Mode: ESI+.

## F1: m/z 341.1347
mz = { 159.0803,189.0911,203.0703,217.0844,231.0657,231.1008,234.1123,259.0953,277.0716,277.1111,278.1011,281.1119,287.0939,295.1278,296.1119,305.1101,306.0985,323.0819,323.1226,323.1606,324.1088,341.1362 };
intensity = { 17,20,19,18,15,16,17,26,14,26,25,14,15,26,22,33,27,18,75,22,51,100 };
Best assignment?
Fragments: 324.1088 C15H18NO7+, 234.1123 C13H16NO3+, 231.1008 C14H15O3+, 203.0703 C12H11O3+, 189.0911 C12H13O2+, 159.0803 C11H11O+. The ion is C15H21N2O7+. (p = 0.95). Eluted at 2.4 min.

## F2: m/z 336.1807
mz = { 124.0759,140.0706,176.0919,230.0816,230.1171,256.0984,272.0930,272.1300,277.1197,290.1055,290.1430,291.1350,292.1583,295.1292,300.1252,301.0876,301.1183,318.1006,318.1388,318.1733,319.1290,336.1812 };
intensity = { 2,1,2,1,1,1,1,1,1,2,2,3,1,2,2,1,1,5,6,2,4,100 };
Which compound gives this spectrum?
Tentative composition C18H26NO5+. A better scan would help confirm this. Eluted at 2.4 min.

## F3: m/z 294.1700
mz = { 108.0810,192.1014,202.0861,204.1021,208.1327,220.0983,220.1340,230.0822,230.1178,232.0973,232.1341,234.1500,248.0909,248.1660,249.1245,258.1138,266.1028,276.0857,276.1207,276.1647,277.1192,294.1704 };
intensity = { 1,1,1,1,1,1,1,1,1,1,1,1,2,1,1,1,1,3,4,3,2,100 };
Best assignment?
Peaks explained: 232.0973 C13H14NO3+, 230.1178 C14H16NO2+. Tentative composition C16H24NO4+. Eluted at 2.4 min.

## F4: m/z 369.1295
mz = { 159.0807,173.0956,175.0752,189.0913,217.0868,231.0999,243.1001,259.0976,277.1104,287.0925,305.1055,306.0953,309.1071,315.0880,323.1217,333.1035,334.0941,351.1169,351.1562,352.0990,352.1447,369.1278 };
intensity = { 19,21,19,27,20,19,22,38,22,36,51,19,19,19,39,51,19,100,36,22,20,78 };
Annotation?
Unknown. Eluted at 2.4 min.

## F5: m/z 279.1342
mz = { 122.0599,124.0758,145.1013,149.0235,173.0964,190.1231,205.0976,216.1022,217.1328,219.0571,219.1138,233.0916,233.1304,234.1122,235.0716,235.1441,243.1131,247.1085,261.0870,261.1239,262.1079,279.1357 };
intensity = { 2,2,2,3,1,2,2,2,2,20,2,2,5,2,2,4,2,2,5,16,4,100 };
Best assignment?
The ion is C14H19N2O4+. A better scan would help confirm this. (p = 0.93). Eluted at 2.5 min.

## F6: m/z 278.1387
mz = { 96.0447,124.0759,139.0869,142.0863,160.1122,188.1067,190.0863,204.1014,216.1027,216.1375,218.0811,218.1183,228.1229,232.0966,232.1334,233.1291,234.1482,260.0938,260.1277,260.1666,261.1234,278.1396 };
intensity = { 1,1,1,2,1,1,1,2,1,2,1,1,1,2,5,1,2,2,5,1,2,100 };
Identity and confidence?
Main product ions: 260.1277 C15H18NO3+, 232.1334 C14H18NO2+. Likely formula C15H19NO4 ([M+H]+, ion C15H20NO4+). (p = 0.71). Eluted at 2.5 min.

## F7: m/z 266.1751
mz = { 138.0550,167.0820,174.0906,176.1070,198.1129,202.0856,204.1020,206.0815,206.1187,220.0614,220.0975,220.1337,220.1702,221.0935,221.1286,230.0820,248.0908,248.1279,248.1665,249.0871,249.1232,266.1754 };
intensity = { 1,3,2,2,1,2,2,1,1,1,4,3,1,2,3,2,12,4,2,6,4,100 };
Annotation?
The ion is C15H24NO3+. Eluted at 2.5 min.

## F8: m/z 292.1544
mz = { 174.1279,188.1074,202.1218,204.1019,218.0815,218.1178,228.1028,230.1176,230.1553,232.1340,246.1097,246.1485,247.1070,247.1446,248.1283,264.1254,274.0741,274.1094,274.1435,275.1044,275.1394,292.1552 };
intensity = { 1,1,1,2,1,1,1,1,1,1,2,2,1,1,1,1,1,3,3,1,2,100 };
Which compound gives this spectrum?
Peaks explained: 274.1435 C16H20NO3+, 246.1485 C15H20NO2+, 204.1019 C12H14NO2+. Likely formula C16H21NO4 ([M+H]+, ion C16H22NO4+). (p = 0.80). Eluted at 2.6 min.
Candidates for C16H21NO4 [M+H]+, with the chance of each: 4-cyano-4-(3,4-dimethoxyphenyl)-5-methylhexanoic acid, COc1ccc(C(C#N)(CCC(=O)O)C(C)C)cc1OC: 0.13; other: 0.87

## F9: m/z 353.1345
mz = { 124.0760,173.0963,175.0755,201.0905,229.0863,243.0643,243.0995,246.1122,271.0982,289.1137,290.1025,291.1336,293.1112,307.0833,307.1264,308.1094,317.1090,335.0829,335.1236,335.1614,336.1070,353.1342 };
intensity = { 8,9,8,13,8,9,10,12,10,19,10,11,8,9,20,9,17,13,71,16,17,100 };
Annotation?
Peaks explained: 336.1070 C16H18NO7+, 335.1236 C16H19N2O6+, 201.0905 C13H13O2+. Tentative composition C16H21N2O7+. (p = 0.81). Eluted at 2.6 min.

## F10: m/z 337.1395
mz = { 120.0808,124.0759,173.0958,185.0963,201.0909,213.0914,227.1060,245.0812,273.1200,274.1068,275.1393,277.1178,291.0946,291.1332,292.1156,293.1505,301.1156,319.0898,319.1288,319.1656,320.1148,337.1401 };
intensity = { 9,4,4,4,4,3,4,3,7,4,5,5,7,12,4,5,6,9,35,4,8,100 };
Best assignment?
Fragment formulas: 319.1288 C16H19N2O5+, 293.1505 C15H21N2O4+, 291.1332 C15H19N2O4+, 277.1178 C14H17N2O4+, 275.1393 C15H19N2O3+, 120.0808 C8H10N+. Tentative composition C16H21N2O6+. (p = 0.85). Eluted at 2.6 min.

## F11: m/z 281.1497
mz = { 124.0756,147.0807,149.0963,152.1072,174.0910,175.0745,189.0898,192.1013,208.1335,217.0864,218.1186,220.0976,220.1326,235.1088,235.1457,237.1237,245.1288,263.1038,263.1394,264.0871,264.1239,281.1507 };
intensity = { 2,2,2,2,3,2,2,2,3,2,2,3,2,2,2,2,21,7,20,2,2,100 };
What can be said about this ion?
The ion is C14H21N2O4+. A better scan would help confirm this. (p = 0.93). Eluted at 2.6 min.

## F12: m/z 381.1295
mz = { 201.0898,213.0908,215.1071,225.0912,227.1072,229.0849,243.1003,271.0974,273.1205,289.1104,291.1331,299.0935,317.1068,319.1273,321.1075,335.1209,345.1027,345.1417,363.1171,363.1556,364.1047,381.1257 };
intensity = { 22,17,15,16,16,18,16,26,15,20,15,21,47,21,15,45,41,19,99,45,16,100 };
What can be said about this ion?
Losses from the precursor: C2H4O2 to 321.1075. Eluted at 2.6 min.

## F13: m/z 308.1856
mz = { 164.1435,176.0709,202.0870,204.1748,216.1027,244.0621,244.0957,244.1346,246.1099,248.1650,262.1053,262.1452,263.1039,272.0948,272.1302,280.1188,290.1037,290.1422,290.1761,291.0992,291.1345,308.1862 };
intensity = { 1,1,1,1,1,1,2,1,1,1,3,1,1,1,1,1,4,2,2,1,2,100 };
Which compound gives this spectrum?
Assigned ions: 290.1761 C17H24NO3+, 204.1748 C14H22N+, 176.0709 C10H10NO2+. Likely formula C17H25NO4 ([M+H]+, ion C17H26NO4+). Eluted at 2.6 min.

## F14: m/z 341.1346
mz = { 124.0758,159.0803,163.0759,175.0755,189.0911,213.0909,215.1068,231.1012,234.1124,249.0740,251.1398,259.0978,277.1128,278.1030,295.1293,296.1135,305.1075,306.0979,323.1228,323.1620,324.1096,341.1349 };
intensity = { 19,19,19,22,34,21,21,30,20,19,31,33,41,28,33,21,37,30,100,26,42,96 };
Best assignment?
The ion is C15H21N2O7+. A better scan would help confirm this. (p = 0.90). Eluted at 2.6 min.

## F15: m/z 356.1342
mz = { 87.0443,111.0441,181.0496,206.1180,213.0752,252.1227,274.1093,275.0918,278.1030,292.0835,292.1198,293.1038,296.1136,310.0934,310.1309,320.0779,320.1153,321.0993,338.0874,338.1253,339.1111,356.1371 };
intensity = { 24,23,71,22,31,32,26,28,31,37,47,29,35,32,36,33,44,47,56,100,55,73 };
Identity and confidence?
The ion is C16H22NO8+. A better scan would help confirm this. Eluted at 2.6 min.

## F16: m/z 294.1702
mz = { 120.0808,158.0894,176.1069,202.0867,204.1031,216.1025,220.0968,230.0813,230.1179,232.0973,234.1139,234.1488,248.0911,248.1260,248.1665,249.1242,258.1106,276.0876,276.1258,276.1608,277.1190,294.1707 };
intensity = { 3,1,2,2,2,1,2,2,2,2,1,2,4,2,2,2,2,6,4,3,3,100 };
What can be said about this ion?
Tentative composition C16H24NO4+. Eluted at 2.7 min.

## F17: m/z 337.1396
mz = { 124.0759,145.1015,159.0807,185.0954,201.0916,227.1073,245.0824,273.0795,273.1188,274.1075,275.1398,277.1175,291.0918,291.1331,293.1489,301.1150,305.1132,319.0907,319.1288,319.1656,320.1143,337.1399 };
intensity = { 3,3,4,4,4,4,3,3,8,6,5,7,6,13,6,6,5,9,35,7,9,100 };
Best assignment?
Tentative composition C16H21N2O6+. (p = 0.85). Eluted at 2.7 min.

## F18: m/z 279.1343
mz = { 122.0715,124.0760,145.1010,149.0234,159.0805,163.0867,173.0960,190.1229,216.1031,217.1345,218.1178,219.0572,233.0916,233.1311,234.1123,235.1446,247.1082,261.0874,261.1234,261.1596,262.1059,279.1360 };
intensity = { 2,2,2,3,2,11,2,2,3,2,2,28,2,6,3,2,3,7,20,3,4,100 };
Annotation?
Losses from the precursor: H2O to 261.1234, CH4O to 247.1082, CH3NO to 234.1123. Low-mass fragments fit 145.1010 C11H13+, 124.0760 C7H10NO+, 122.0715 C6H8N3+. Eluted at 2.7 min.

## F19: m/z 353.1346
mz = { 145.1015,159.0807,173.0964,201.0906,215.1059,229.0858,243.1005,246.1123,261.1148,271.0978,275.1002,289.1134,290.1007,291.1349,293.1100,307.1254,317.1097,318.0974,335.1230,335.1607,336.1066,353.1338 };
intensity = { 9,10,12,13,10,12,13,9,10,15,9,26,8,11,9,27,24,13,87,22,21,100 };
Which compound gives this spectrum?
Main product ions: 335.1230 C16H19N2O6+, 318.0974 C16H16NO6+, 201.0906 C13H13O2+. Tentative composition C16H21N2O7+. (p = 0.53). Eluted at 2.7 min.

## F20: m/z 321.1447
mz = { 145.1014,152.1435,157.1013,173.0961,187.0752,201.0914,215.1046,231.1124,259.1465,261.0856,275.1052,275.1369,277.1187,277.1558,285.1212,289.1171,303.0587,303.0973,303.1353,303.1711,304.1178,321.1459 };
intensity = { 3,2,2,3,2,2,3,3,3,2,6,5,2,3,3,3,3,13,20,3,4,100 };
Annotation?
The ion is C16H21N2O5+. A better scan would help confirm this. Eluted at 2.7 min.

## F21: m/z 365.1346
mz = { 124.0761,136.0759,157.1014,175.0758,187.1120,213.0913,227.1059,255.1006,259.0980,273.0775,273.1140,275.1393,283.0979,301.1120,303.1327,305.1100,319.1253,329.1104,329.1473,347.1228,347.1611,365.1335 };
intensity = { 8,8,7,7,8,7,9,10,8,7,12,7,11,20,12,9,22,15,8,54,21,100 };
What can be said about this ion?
Tentative composition C17H21N2O7+. A better scan would help confirm this. Eluted at 2.7 min.

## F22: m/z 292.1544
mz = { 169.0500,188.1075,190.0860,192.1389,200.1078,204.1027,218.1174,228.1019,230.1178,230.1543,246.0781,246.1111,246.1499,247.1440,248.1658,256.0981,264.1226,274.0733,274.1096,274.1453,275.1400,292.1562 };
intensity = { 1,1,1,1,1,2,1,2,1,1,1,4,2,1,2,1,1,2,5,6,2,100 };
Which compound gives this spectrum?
Likely formula C16H21NO4 ([M+H]+, ion C16H22NO4+). Eluted at 2.7 min.

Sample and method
Source given for the study: environmental samples
Acquired on: Q Exactive
Preparation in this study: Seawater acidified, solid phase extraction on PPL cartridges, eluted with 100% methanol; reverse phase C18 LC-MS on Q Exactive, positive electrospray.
Extract: solid phase extraction (PPL), methanol
Method: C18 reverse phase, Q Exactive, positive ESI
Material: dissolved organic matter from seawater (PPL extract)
Project: Lab ETNP 2017 and 2018
Tags: DOM, marine metabolomes
